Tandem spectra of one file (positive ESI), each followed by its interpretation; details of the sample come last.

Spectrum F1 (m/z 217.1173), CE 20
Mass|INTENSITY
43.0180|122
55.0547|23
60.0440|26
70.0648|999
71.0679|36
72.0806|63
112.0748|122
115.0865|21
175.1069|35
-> Likely 2,5-Bis(acetylamino)pentanoic acid, CC(=O)NCCCC(NC(C)=O)C(=O)O (C9H16N2O4, [M+H]+). Likely class: Carboxylic acids and derivatives. (p = 0.83). Retention 4.7 min.
Chance of each structure for C9H16N2O4 [M+H]+: 2,5-Bis(acetylamino)pentanoic acid, CC(=O)NCCCC(NC(C)=O)C(=O)O (83%); not listed (17%)
Peaks: 43.0180 C2H3O+; 70.0648 C4H8N+; 72.0806 C4H10N+; 112.0748 C6H10NO+

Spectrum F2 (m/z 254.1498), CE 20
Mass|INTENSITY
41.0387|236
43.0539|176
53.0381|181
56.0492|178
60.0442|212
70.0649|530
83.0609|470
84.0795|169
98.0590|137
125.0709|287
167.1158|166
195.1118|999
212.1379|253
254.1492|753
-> Fragments with one fitting formula: 125.0709 C6H9N2O+, 70.0649 C4H8N+, 60.0442 C2H6NO+, 56.0492 C3H6N+, 53.0381 C4H5+, 43.0539 C3H7+, 41.0387 C3H5+. Retention 4.7 min.

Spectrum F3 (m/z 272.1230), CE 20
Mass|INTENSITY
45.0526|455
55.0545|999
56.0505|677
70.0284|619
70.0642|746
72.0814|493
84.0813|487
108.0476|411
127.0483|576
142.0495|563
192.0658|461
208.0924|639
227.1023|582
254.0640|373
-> C11H18N3O5+; most likely C11H19N3O6 as [M+H-H2O]+. No structure assigned. Another ion of the same compound would help confirm this. (p = 0.88). Retention 4.8 min.
Peaks: 55.0545 C4H7+; 70.0284 C3H4NO+; 70.0642 C4H8N+; 72.0814 C4H10N+; 84.0813 C5H10N+; 142.0495 C6H8NO3+; 192.0658 C10H10NO3+ loss of CH8N2O2; 208.0924 C6H14N3O5+ loss of C5H4; 227.1023 C10H15N2O4+ loss of CH3NO

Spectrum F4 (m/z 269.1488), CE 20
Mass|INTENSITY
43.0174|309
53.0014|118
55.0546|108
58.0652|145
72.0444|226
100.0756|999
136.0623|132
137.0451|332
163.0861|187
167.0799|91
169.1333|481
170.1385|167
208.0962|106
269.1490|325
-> Fragments with one fitting formula: 169.1333 C9H17N2O+, 100.0756 C5H10NO+, 72.0444 C3H6NO+, 58.0652 C3H8N+, 43.0174 C2H3O+. Retention 4.8 min.

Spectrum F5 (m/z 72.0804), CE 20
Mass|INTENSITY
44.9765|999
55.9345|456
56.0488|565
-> C4H10N+; most likely C4H9N as [M+H]+. No structure assigned. Much of the strong signal is not assigned to this ion. Retention 4.8 min.

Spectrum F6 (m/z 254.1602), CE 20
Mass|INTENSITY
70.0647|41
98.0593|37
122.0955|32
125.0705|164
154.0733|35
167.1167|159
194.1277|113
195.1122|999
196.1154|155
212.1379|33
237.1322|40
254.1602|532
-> [M+H]+ of C11H19N5O2; a weak lead is Verpacamide A, NC(N)=NCCCC1NC(=O)C2CCCN2C1=O or something close to it. Likely class: Carboxylic acids and derivatives. (p = 0.59). Retention 4.8 min.
Chance of each structure for C11H19N5O2 [M+H]+: Verpacamide A, NC(N)=NCCCC1NC(=O)C2CCCN2C1=O (59%); not listed (41%)
Peaks: 70.0647 C4H8N+; 125.0705 C6H9N2O+; 167.1167 C9H15N2O+ loss of C2H5N3O; 194.1277 C10H16N3O+ loss of CH4N2O; 195.1122 C10H15N2O2+ loss of CH5N3; 254.1602 C11H20N5O2+ (precursor)

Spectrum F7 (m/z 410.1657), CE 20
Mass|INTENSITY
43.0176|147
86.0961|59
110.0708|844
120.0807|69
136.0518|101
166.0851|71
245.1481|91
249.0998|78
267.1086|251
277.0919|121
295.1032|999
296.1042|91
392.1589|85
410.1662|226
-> Best ion formula, uncertain: C17H24N5O7+. (p = 0.59). Retention 4.8 min.
Chance of each structure for C17H23N5O7 [M+H]+: Queuosine, N=c1nc(O)c2c(CNC3C=CC(O)C3O)cn(C3OC(CO)C(O)C3O)c2[nH]1 (29%); not listed (71%)
Peaks: 43.0176 C2H3O+; 86.0961 C5H12N+; 110.0708 C5H8N3+; 120.0807 C8H10N+; 136.0518 C8H8O2+•; 166.0851 C9H12NO2+; 245.1481 C11H21N2O4+; 267.1086 C11H15N4O4+; 277.0919 C12H13N4O4+; 295.1032 C12H15N4O5+; 410.1662 C17H24N5O7+ (precursor)

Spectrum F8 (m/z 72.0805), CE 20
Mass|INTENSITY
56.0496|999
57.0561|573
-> Best ion formula, uncertain: C4H10N+. May be an in-source fragment. (p = 0.90). Retention 4.8 min.
Peaks: 56.0496 C3H6N+ loss of CH4

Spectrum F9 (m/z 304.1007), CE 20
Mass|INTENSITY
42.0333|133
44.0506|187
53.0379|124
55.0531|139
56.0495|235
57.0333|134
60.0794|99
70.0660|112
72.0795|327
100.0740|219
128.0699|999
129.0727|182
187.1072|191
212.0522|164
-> Mass differences fit C6H8O6 to 128.0699. Fragments with one fitting formula: 128.0699 C6H10NO2+, 57.0333 C3H5O+, 56.0495 C3H6N+, 53.0379 C4H5+, 42.0333 C2H4N+. Retention 4.8 min.

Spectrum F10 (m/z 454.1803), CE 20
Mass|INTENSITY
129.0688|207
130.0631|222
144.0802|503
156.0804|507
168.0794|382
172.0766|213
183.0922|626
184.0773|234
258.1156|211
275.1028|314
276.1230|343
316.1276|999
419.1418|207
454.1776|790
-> Best ion formula, uncertain: C20H28N3O9+. (p = 0.66). Retention 4.9 min.
Peaks: 129.0688 C10H9+; 144.0802 C10H10N+; 156.0804 C11H10N+; 168.0794 C12H10N+; 276.1230 C15H18NO4+; 316.1276 C16H18N3O4+; 419.1418 C20H23N2O8+ loss of H2O + NH3; 454.1776 C20H28N3O9+ (precursor)

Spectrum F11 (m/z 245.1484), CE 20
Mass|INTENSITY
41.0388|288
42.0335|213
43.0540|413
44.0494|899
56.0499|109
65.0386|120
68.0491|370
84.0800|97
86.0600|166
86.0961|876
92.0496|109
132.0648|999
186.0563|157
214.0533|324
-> [M+H]+ of C11H20N2O4; a weak lead is CC(C)CC(N)C(=O)N1CC(O)CC1C(=O)O or something close to it. Likely class: Carboxylic acids and derivatives. (p = 0.51). Retention 4.9 min.
Chance of each structure for C11H20N2O4 [M+H]+: CC(C)CC(N)C(=O)N1CC(O)CC1C(=O)O (26%); not listed (74%)
Peaks: 41.0388 C3H5+; 42.0335 C2H4N+; 43.0540 C3H7+; 44.0494 C2H6N+; 56.0499 C3H6N+; 65.0386 C5H5+; 68.0491 C4H6N+; 84.0800 C5H10N+; 86.0600 C4H8NO+; 86.0961 C5H12N+; 92.0496 C6H6N+; 132.0648 C5H10NO3+

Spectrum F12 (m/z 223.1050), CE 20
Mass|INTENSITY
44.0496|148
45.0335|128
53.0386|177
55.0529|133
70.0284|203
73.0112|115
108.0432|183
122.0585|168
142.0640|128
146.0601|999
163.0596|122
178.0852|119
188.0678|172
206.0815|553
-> Mass differences fit H2O + NH3 to 188.0678. Fragments with one fitting formula: 163.0596 C6H11O5+, 70.0284 C3H4NO+, 53.0386 C4H5+, 45.0335 C2H5O+, 44.0496 C2H6N+. Retention 4.9 min.

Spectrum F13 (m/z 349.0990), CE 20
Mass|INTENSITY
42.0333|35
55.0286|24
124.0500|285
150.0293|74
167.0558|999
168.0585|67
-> Likely siloxane background ion. (p = 0.95). Retention 5.0 min.

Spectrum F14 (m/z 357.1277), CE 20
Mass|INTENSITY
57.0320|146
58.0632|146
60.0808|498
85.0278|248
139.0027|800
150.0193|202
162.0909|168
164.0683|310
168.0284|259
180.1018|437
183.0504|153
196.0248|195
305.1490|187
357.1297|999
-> Fragments with one fitting formula: 85.0278 C4H5O2+, 60.0808 C3H10N+. Retention 5.0 min.

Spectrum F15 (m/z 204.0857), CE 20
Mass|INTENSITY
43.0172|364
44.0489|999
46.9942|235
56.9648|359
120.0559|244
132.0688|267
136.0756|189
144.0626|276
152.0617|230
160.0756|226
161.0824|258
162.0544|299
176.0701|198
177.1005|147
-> Best ion formula, uncertain: C8H14NO5+. Retention 5.0 min.

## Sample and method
Sample origin: Homo sapiens
Instrument: Bruker TIMS tof MS
Extract: FASP residue (concentrate)
Material: urine
Run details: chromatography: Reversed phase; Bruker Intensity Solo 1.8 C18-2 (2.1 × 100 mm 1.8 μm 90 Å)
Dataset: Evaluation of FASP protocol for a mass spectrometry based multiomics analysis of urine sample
